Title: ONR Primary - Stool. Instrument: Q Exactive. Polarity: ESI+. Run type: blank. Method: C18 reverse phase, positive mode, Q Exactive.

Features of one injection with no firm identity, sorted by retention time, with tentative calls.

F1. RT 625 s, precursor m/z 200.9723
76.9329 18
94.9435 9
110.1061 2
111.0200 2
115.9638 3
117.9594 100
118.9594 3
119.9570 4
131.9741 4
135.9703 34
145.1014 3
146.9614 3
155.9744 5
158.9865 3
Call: Likely inorganic or metal-containing ion. (p = 0.80)

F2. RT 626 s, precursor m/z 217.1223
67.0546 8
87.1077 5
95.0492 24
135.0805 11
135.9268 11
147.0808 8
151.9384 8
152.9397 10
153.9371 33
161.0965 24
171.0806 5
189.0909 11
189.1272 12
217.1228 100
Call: Precursor loses CO to 189.1272, C2H4 to 189.0909, C2H6O to 171.0806. Ion formula C14H17O2+; adduct and structure open. (p = 1.00)

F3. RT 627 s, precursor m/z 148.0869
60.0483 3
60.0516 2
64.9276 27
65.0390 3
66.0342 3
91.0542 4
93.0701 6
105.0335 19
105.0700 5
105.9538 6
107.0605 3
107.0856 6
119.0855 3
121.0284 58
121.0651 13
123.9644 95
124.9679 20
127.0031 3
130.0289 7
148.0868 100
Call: Best ion formula, uncertain: C8H10N3+. A better scan would help confirm this. Much of the strong signal is not assigned to this ion.

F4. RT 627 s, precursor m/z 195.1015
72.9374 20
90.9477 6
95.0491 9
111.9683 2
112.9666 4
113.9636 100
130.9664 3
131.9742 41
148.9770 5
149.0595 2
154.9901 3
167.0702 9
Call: Best ion formula, uncertain: C11H15O3+. Much of the strong signal is not assigned to this ion.

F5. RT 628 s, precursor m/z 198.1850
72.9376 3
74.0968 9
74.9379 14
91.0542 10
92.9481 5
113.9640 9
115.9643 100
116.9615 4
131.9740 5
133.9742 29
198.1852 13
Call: Best ion formula, uncertain: C12H24NO+. A better scan would help confirm this. Much of the strong signal is not assigned to this ion.

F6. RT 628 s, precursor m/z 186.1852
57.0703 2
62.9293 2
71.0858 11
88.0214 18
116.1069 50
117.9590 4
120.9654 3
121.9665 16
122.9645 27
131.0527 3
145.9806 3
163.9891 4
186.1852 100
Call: C11H24NO+; most likely C11H23NO as [M+H]+. No structure assigned.

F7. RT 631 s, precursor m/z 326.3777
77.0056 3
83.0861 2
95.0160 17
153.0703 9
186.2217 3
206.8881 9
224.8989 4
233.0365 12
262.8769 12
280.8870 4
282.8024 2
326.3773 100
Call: Best ion formula, uncertain: C22H48N+.

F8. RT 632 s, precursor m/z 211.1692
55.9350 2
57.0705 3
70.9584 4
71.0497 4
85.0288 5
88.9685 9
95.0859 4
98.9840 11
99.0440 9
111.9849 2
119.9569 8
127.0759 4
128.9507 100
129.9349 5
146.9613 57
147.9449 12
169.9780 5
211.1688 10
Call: Ion formula C13H23O2+; adduct and structure open. A better scan would help confirm this. Much of the strong signal is not assigned to this ion.
